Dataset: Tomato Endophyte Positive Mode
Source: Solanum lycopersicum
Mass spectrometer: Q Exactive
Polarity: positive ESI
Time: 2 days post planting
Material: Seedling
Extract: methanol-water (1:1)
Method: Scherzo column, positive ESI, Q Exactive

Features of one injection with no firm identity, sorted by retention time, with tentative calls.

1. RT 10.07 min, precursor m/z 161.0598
m/z 78.931 <5> / 91.054 <7> C7H7+ (C3H2O2 lost) / 96.941 <3> / 100.076 <4> / 105.070 <11> C8H9+ (C2O2 lost) / 107.049 <2> / 113.025 <2> / 115.054 <55> C9H7+ (CH2O2 lost) / 117.070 <38> C9H9+ (CO2 lost) / 119.086 <7> / 119.957 <7> / 120.878 <4> / 122.031 <5> / 133.065 <16> C9H9O+ (CO lost) / 133.101 <5> / 137.968 <5> / 143.049 <100> C10H7O+ (H2O lost) / 161.060 <60> C10H9O2+ (precursor).
ID: Likely formula C10H8O2 ([M+H]+, ion C10H9O2+). (p = 0.87)

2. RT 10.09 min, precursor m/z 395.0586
m/z 87.055 <2> / 88.040 <3> / 133.061 <3> / 135.044 <7> C8H7O2+ / 145.028 <6> C9H5O2+ / 163.039 <44> C9H7O3+ / 185.021 <16> C9H6NaO3+ / 215.016 <4> / 233.027 <100> C6H10NaO8+ (C9H6O3 lost) / 377.048 <4> / 395.059 <41> C15H16NaO11+ (precursor).
ID: [M+Na]+ of C15H16O11; best candidate, uncertain: 2-O-caffeoylglucaric acid, O=C(C=Cc1ccc(O)c(O)c1)OC(C(=O)O)C(O)C(O)C(O)C(=O)O. Class: Organooxygen compounds. (p = 0.60).
Ranked candidates for C15H16O11 [M+Na]+: 0.60 2-O-caffeoylglucaric acid, O=C(C=Cc1ccc(O)c(O)c1)OC(C(=O)O)C(O)C(O)C(O)C(=O)O; 0.04 O=C(C=Cc1ccc(O)c(O)c1)OC(=O)C(O)C(O)C(O)C(O)C(=O)O; 0.36 none of these

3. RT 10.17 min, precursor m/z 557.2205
m/z 163.039 <2> C9H7O3+ / 195.063 <26> C8H12NaO4+ / 213.073 <11> C8H14NaO5+ / 281.099 <35> C12H18NaO6+ / 299.109 <14> C12H20NaO7+ / 367.137 <16> / 385.147 <9> C16H26NaO9+ (C8H12O4 lost) / 453.174 <8> / 471.183 <7> C20H32NaO11+ (C4H6O2 lost) / 557.220 <100> C24H38NaO13+ (precursor).
ID: Likely CC(O)CC(=O)OC(C)CC(=O)OC(C)CC(=O)OC(C)CC(=O)OC(C)CC(=O)OC(C)CC(=O)O (C24H38O13, [M+Na]+). Class: Carboxylic acids and derivatives. (p = 0.79).
Ranked candidates for C24H38O13 [M+Na]+: 0.79 CC(O)CC(=O)OC(C)CC(=O)OC(C)CC(=O)OC(C)CC(=O)OC(C)CC(=O)OC(C)CC(=O)O; 0.21 none of these

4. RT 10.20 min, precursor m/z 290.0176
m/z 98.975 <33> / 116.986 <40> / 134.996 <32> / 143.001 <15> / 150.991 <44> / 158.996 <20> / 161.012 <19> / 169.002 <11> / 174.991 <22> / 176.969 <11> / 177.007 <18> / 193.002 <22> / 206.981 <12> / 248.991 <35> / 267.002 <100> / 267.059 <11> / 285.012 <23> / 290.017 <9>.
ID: Likely metal adduct ion. (p = 0.70)

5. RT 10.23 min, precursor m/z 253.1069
m/z 91.054 <22> C7H7+ (C6H10O5 lost) / 119.049 <42> C8H7O+ (C5H10O4 lost) / 147.044 <39> C9H7O2+ (C4H10O3 lost) / 157.040 <3> / 175.039 <72> C10H7O3+ (C3H10O2 lost) / 179.070 <3> / 192.042 <10> C10H8O4+• / 207.065 <100> C11H11O4+ (C2H6O lost).
ID: [M+H]+ of C13H16O5; best candidate, uncertain: ethyl (E)-3-(4-hydroxy-3,5-dimethoxyphenyl)prop-2-enoate, CCOC(=O)C=Cc1cc(OC)c(O)c(OC)c1. (p = 0.64).
Ranked candidates for C13H16O5 [M+H]+: 0.64 ethyl (E)-3-(4-hydroxy-3,5-dimethoxyphenyl)prop-2-enoate, CCOC(=O)C=Cc1cc(OC)c(O)c(OC)c1; 0.36 none of these

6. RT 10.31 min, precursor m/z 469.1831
m/z 105.070 <4> C8H9+ / 107.085 <2> / 121.065 <6> C8H9O+ / 123.081 <3> C8H11O+ / 133.065 <48> C9H9O+ / 151.075 <1> / 163.039 <7> C9H7O3+ / 164.043 <3> / 235.973 <1> / 253.981 <2> / 274.081 <2> / 319.114 <13> C15H20NaO6+ (C9H10O2 lost) / 335.219 <5> / 423.177 <2> C23H28NaO6+ (CH2O2 lost) / 451.173 <3> C24H28NaO7+ (H2O lost) / 469.183 <100> C24H30NaO8+ (precursor).
ID: Likely formula C24H30O8 ([M+Na]+, ion C24H30NaO8+). This scan alone may not settle the call. (p = 0.71)

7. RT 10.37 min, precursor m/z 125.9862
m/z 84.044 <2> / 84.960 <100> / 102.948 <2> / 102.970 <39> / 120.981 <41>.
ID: Reads as calcium adduct ion (CaC3H4NO2+). (p = 0.65)

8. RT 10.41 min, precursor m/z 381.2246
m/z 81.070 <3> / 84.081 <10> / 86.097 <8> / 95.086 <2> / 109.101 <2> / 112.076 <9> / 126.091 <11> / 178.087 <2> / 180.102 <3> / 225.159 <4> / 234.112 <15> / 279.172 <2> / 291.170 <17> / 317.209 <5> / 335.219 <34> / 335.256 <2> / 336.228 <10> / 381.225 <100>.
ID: Neutral losses: CH2O2 to 335.219, CH2O2 + H2O to 317.209. Small ions: 126.091 C7H12NO+, 112.076 C6H10NO+, 109.101 C8H13+, 95.086 C7H11+, 86.097 C5H12N+, 84.081 C5H10N+, 81.070 C6H9+.
